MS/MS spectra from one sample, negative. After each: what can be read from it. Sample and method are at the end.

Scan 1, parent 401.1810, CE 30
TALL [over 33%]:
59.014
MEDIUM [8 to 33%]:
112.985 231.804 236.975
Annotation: Tentative composition C19H29O9-. The spectrum may be mixed. Retention time: 27.8 min.

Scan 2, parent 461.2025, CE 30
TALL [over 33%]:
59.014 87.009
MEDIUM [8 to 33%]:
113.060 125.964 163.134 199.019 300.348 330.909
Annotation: Fragment formulas: 163.134 C8H19O3-, 113.060 C6H9O2-, 87.009 C3H3O3-, 59.014 C2H3O2-. Tentative composition C21H33O11-. The spectrum may be mixed. Retention time: 27.8 min.

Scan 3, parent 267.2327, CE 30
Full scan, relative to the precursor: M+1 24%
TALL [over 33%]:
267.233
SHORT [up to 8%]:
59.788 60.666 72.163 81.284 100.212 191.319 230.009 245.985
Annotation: Ion formula C17H31O2-; adduct and structure open. A better scan would help confirm this. Retention time: 27.8 min.

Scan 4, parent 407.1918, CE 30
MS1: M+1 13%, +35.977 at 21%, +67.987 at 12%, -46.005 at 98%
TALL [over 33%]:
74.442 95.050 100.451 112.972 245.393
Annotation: Tentative composition C18H31O10-. A better scan would help confirm this. Much of the strong signal is not assigned to this ion. Retention time: 27.8 min.

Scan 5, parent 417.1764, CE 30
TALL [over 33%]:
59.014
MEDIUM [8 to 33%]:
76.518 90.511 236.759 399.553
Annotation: Ion formula C19H29O10-; adduct and structure open. A better scan would help confirm this. The spectrum may be mixed. Retention time: 27.8 min.

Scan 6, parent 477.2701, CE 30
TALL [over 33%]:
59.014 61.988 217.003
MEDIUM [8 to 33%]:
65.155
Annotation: Tentative composition C23H41O10-. This ion alone may not settle the call. Much of the strong signal is not assigned to this ion. The spectrum may be mixed. Retention time: 27.8 min.

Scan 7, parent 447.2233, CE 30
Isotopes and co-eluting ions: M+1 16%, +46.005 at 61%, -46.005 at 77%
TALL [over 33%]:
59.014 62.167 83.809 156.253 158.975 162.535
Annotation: Ion formula C21H35O10-; adduct and structure open. A better scan would help confirm this. Much of the strong signal is not assigned to this ion. Retention time: 27.8 min.

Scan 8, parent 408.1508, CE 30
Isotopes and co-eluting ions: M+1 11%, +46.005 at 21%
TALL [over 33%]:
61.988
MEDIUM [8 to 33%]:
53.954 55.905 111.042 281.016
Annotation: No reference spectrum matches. Candidate ion formulas, none certain: C16H26NO11- (50% of fragment height). Retention time: 27.8 min.

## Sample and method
Species: Caenorhabditis elegans
Acquired on: Thermo Orbitrap ID-X Tribrid
Study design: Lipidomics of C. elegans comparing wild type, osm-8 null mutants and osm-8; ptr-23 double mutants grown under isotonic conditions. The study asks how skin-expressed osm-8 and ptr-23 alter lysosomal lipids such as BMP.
Material: whole worms (day 1 adults)
Medium: NGM plates with OP50, 51 mM NaCl
Genotype: wild type
Time: day 1 adult
Method: negative mode lipidomics, C18
Title: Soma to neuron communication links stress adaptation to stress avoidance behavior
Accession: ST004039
